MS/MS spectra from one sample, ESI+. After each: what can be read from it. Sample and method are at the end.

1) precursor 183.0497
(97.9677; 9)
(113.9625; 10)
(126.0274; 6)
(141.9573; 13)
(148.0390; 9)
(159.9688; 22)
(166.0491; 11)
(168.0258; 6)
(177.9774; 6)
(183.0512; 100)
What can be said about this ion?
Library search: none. No formula scored well. Elutes at 32 s.

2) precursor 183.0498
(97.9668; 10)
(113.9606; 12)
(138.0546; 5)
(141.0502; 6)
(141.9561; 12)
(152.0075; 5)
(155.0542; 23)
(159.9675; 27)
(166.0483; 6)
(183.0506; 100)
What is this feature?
Ion formula probably C6H7N4O3+. A better scan would help confirm this. Elutes at 34 s.

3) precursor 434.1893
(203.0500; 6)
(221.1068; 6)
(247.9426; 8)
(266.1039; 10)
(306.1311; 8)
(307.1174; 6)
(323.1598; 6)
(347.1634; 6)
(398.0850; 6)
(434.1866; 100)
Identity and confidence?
Ion formula probably C25H28N3O2S+. A better scan would help confirm this. Elutes at 37 s.

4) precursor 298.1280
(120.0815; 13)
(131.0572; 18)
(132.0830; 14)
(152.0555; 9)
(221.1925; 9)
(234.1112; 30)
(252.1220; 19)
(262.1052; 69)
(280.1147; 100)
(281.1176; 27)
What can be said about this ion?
Ion formula probably C14H20NO6+. A better scan would help confirm this. Elutes at 49 s.

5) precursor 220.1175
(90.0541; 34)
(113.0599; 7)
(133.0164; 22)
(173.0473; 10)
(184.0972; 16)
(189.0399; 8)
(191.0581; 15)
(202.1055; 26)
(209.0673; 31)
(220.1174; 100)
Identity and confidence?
Likely formula C9H17NO5 ([M+H]+, ion C9H18NO5+). Elutes at 53 s.

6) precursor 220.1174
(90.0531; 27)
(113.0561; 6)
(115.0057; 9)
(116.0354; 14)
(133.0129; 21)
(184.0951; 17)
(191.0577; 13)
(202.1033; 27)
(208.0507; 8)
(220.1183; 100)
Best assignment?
Likely formula C9H17NO5 ([M+H]+, ion C9H18NO5+). Elutes at 54 s.

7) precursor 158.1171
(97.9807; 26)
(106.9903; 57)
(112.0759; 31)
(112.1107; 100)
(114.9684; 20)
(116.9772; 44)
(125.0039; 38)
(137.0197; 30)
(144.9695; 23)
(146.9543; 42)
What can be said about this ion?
Likely formula C8H15NO2 ([M+H]+, ion C8H16NO2+). Elutes at 57 s.

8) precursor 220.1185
(90.0548; 18) [C3H8NO2+]
(112.9875; 7) [C4HO4+]
(116.0290; 6)
(124.0757; 8) [C7H10NO+]
(142.0861; 7) [C7H12NO2+]
(174.0917; 6)
(184.0961; 14) [C9H14NO3+]
(191.0594; 5)
(202.1063; 19) [C9H16NO4+]
(220.1168; 100) [C9H18NO5+ precursor]
Annotation?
Tentatively pantothenic acid, CC(C)(CO)C(O)C(=O)NCCC(=O)O (C9H17NO5, [M+H]+). Elutes at 58 s.
Possible structures for C9H17NO5 [M+H]+ (probability): pantothenic acid, CC(C)(CO)C(O)C(=O)NCCC(=O)O: 57% | other: 43%

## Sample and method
Organism or sample type: Homo sapiens
Instrument: maXis
Study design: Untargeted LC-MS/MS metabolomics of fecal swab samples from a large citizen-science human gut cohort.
Material: feces
Extract: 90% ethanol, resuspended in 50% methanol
Clinical group: healthy
Dataset: AmericanGut3K dataset
